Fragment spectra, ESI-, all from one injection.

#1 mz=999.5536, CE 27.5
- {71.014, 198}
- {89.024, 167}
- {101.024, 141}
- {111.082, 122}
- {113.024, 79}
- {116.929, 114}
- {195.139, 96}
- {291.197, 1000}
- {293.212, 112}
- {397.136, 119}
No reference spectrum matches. Formula: undetermined. Fragments with one fitting formula: 113.024 C5H5O3-, 111.082 C7H11O-, 101.024 C4H5O3-, 89.024 C3H5O3-, 71.014 C3H3O2-.

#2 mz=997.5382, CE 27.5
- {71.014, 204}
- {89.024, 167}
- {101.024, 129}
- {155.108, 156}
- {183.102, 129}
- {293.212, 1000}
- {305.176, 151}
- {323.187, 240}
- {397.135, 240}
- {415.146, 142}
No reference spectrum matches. Formula: undetermined. Fragments with one fitting formula: 155.108 C9H15O2-, 101.024 C4H5O3-, 89.024 C3H5O3-, 71.014 C3H3O2-.

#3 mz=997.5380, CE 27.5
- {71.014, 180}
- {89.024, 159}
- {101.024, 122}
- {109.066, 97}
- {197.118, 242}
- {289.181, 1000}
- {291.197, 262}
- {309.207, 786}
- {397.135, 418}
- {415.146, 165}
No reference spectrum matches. Formula: undetermined. Fragments with one fitting formula: 109.066 C7H9O-, 101.024 C4H5O3-, 89.024 C3H5O3-, 71.014 C3H3O2-.

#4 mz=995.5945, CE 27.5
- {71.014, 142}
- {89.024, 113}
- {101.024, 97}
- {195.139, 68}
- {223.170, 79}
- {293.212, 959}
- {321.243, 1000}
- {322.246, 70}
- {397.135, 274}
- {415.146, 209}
Best ion formula, uncertain: C53H87O17-.
Assigned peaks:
  415.146: C15H27O13-
  397.135: C15H25O12-
  321.243: C20H33O3-
  293.212: C18H29O3-
  223.170: C14H23O2-
  195.139: C12H19O2-
  101.024: C4H5O3-
  89.024: C3H5O3-
  71.014: C3H3O2-

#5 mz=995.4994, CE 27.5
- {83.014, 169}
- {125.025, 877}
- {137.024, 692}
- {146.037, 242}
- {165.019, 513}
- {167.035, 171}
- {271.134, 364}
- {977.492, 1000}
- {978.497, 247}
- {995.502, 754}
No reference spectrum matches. Formula: undetermined. Mass differences fit H2O to 977.492. Fragments with one fitting formula: 125.025 C6H5O3-, 83.014 C4H3O2-.

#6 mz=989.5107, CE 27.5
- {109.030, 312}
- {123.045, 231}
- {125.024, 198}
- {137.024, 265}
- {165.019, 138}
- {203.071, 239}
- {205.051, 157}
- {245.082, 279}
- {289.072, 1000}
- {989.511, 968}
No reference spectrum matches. Formula: undetermined. Fragments with one fitting formula: 125.024 C6H5O3-, 123.045 C7H7O2-, 109.030 C6H5O2-.

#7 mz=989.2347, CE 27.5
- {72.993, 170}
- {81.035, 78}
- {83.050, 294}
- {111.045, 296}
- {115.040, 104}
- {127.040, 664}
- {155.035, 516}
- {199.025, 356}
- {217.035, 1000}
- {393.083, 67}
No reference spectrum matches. Formula: undetermined. Fragments with one fitting formula: 155.035 C7H7O4-, 127.040 C6H7O3-, 115.040 C5H7O3-, 111.045 C6H7O2-, 83.050 C5H7O-, 81.035 C5H5O-, 72.993 C2HO3-.

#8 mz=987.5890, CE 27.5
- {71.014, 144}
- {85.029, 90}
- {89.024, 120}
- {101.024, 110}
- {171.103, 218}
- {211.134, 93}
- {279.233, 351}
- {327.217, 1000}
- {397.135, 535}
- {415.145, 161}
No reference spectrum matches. Formula: undetermined. Fragments with one fitting formula: 171.103 C9H15O3-, 101.024 C4H5O3-, 89.024 C3H5O3-, 85.029 C4H5O2-, 71.014 C3H3O2-.

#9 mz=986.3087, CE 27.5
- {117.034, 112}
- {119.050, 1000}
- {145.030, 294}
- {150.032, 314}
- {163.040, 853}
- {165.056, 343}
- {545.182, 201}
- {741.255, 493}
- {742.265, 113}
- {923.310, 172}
Best ion formula, uncertain: C50H52NO20-.
Assigned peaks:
  742.265: C44H40NO10-
  741.255: C41H41O13-
  545.182: C31H29O9-
  165.056: C9H9O3-
  163.040: C9H7O3-
  150.032: C8H6O3-•
  145.030: C9H5O2-
  119.050: C8H7O-
  117.034: C8H5O-

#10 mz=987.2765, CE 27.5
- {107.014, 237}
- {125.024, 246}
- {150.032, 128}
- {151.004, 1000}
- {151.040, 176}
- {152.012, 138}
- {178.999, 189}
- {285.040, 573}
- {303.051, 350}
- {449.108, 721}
Best ion formula, uncertain: C46H51O24-.
Assigned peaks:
  449.108: C21H21O11-
  303.051: C15H11O7-
  285.040: C15H9O6-
  152.012: C7H4O4-•
  151.040: C8H7O3-
  150.032: C8H6O3-•
  125.024: C6H5O3-

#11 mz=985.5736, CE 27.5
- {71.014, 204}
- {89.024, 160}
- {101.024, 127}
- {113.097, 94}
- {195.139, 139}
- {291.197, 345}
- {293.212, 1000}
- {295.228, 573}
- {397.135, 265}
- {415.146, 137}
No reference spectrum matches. Formula: undetermined. Fragments with one fitting formula: 113.097 C7H13O-, 101.024 C4H5O3-, 89.024 C3H5O3-, 71.014 C3H3O2-.

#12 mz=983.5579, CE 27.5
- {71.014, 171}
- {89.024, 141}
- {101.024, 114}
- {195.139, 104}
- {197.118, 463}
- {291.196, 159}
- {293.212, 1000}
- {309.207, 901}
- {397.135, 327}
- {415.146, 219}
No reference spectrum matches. Formula: undetermined. Fragments with one fitting formula: 101.024 C4H5O3-, 89.024 C3H5O3-, 71.014 C3H3O2-.

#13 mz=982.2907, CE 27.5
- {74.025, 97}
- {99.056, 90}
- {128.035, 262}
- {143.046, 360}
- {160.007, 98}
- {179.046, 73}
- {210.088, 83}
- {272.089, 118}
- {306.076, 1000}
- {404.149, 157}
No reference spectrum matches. Formula: undetermined. Fragments with one fitting formula: 143.046 C5H7N2O3-, 128.035 C5H6NO3-, 99.056 C4H7N2O-, 74.025 C2H4NO2-.

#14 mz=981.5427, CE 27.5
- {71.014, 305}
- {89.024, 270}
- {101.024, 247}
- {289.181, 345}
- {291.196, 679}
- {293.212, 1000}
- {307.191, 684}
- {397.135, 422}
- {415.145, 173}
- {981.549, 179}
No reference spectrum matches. Formula: undetermined. Fragments with one fitting formula: 101.024 C4H5O3-, 89.024 C3H5O3-, 71.014 C3H3O2-.

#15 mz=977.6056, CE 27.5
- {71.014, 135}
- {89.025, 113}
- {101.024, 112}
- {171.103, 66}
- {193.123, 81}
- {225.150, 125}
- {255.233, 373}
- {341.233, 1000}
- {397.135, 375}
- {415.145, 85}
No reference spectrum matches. Formula: undetermined. Fragments with one fitting formula: 171.103 C9H15O3-, 101.024 C4H5O3-, 89.025 C3H5O3-, 71.014 C3H3O2-.

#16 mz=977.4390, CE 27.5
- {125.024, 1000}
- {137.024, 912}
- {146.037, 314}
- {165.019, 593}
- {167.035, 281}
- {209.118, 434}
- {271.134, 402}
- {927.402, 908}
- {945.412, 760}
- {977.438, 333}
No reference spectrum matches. Formula: undetermined. Mass differences fit CH4O to 945.412. Fragments with one fitting formula: 125.024 C6H5O3-.

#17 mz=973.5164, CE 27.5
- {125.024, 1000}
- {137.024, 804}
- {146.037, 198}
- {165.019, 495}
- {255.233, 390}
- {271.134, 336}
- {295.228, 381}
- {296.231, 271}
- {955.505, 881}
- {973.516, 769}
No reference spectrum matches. Formula: undetermined. Mass differences fit H2O to 955.505. Fragments with one fitting formula: 125.024 C6H5O3-.

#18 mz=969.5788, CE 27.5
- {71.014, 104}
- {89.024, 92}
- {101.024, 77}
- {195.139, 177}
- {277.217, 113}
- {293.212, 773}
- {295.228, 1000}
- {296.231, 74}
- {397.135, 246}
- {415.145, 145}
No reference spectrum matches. Formula: undetermined. Fragments with one fitting formula: 101.024 C4H5O3-, 89.024 C3H5O3-, 71.014 C3H3O2-.

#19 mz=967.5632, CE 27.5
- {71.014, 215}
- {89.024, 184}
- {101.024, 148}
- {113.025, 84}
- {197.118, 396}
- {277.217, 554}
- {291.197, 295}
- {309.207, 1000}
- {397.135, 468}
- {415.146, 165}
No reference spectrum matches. Formula: undetermined. Fragments with one fitting formula: 113.025 C5H5O3-, 101.024 C4H5O3-, 89.024 C3H5O3-, 71.014 C3H3O2-.

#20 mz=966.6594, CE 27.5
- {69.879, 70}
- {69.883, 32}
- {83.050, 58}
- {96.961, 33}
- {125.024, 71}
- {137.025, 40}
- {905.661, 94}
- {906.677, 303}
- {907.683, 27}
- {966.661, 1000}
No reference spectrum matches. Formula: undetermined. Fragments with one fitting formula: 83.050 C5H7O-.

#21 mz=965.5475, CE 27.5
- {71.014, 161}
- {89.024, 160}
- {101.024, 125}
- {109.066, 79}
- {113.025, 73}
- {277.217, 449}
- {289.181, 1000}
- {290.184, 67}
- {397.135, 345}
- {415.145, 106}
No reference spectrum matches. Formula: undetermined. Fragments with one fitting formula: 113.025 C5H5O3-, 109.066 C7H9O-, 101.024 C4H5O3-, 89.024 C3H5O3-, 71.014 C3H3O2-.

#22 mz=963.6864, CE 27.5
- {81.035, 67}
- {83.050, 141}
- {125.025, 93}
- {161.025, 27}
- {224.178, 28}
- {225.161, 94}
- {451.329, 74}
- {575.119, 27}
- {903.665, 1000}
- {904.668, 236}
Tentatively O=C1CCCCC(=O)NCCCCCCNC(=O)CCCCC(=O)NCCCCCCNC(=O)CCCCC(=O)NCCCCCCNC(=O)CCCCC(=O)NCCCCCCN1 (C48H88N8O8, [M+CH3COO]-).
Assigned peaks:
  903.665: C48H87N8O8-
  225.161: C12H21N2O2-
  125.025: C6H5O3-
  83.050: C5H7O-
  81.035: C5H5O-
Ranked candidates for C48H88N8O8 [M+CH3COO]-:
  66% O=C1CCCCC(=O)NCCCCCCNC(=O)CCCCC(=O)NCCCCCCNC(=O)CCCCC(=O)NCCCCCCNC(=O)CCCCC(=O)NCCCCCCN1
  34% none of these

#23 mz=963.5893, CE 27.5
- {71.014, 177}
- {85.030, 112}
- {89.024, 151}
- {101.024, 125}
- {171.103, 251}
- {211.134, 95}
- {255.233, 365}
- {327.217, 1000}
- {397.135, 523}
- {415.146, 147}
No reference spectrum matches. Formula: undetermined. Fragments with one fitting formula: 171.103 C9H15O3-, 101.024 C4H5O3-, 89.024 C3H5O3-, 85.030 C4H5O2-, 71.014 C3H3O2-.

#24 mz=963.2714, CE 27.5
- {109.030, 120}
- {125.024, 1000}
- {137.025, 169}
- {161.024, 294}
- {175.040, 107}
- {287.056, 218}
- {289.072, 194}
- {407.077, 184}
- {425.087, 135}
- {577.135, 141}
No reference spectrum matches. Formula: undetermined. Fragments with one fitting formula: 125.024 C6H5O3-, 109.030 C6H5O2-.

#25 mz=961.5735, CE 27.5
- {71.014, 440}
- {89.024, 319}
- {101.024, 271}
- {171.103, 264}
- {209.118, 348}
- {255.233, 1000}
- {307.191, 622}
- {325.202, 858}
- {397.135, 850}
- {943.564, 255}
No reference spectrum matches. Formula: undetermined. Mass differences fit H2O to 943.564. Fragments with one fitting formula: 171.103 C9H15O3-, 101.024 C4H5O3-, 89.024 C3H5O3-, 71.014 C3H3O2-.

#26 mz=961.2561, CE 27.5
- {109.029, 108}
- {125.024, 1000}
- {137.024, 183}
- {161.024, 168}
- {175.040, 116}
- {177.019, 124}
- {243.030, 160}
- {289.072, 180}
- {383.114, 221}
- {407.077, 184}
Best ion formula, uncertain: C51H45O19-.
Assigned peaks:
  407.077: C22H15O8-
  383.114: C21H19O7-
  289.072: C15H13O6-
  243.030: C13H7O5-
  177.019: C9H5O4-
  175.040: C10H7O3-
  161.024: C9H5O3-
  137.024: C7H5O3-
  125.024: C6H5O3-
  109.029: C6H5O2-

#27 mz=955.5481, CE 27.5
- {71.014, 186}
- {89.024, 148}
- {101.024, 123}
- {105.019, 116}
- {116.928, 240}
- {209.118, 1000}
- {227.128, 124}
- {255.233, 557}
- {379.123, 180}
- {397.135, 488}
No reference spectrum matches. Formula: undetermined. Fragments with one fitting formula: 105.019 C3H5O4-, 101.024 C4H5O3-, 89.024 C3H5O3-, 71.014 C3H3O2-.

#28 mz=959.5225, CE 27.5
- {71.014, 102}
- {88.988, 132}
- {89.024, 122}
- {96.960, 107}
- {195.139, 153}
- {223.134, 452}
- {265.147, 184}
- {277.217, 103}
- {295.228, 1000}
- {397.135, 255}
Best ion formula, uncertain: C48H79O19-.
Assigned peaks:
  397.135: C15H25O12-
  295.228: C18H31O3-
  223.134: C13H19O3-
  195.139: C12H19O2-
  89.024: C3H5O3-
  88.988: C2HO4-
  71.014: C3H3O2-

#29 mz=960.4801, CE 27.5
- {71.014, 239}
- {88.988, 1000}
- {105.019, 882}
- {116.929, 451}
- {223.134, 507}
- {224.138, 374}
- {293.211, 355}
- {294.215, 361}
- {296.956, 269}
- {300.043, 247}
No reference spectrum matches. Formula: undetermined. Fragments with one fitting formula: 105.019 C3H5O4-, 71.014 C3H3O2-.

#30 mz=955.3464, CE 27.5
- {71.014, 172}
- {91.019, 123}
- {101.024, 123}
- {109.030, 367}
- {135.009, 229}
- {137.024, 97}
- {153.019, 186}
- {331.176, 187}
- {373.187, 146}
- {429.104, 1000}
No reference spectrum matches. Formula: undetermined. Fragments with one fitting formula: 109.030 C6H5O2-, 101.024 C4H5O3-, 71.014 C3H3O2-.

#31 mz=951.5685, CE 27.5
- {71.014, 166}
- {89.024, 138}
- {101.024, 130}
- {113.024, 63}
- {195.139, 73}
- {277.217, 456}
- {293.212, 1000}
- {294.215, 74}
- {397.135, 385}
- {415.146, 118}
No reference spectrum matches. Formula: undetermined. Fragments with one fitting formula: 113.024 C5H5O3-, 101.024 C4H5O3-, 89.024 C3H5O3-, 71.014 C3H3O2-.

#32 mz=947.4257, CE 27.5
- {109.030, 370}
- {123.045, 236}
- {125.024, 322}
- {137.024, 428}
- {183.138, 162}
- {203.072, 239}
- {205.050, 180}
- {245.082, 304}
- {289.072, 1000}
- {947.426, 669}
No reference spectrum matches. Formula: undetermined. Fragments with one fitting formula: 125.024 C6H5O3-, 123.045 C7H7O2-, 109.030 C6H5O2-.

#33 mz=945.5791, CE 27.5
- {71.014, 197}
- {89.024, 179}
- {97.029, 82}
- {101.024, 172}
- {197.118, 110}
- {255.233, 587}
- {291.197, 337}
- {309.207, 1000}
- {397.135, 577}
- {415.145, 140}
Best ion formula, uncertain: C49H85O17-.
Assigned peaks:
  415.145: C15H27O13-
  397.135: C15H25O12-
  309.207: C18H29O4-
  291.197: C18H27O3-
  255.233: C16H31O2-
  197.118: C11H17O3-
  101.024: C4H5O3-
  97.029: C5H5O2-
  89.024: C3H5O3-
  71.014: C3H3O2-

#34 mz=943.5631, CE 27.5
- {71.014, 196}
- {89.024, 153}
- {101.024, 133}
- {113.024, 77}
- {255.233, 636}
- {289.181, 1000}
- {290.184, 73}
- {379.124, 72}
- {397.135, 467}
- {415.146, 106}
Best ion formula, uncertain: C49H83O17-.
Assigned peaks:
  415.146: C15H27O13-
  397.135: C15H25O12-
  379.124: C15H23O11-
  289.181: C18H25O3-
  255.233: C16H31O2-
  113.024: C5H5O3-
  101.024: C4H5O3-
  89.024: C3H5O3-
  71.014: C3H3O2-

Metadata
Source given for the study: Saraca dives
MS platform: Q Exactive
Dataset: Reference metabolome of Saraca dives, several tissues, redundant spectra removed
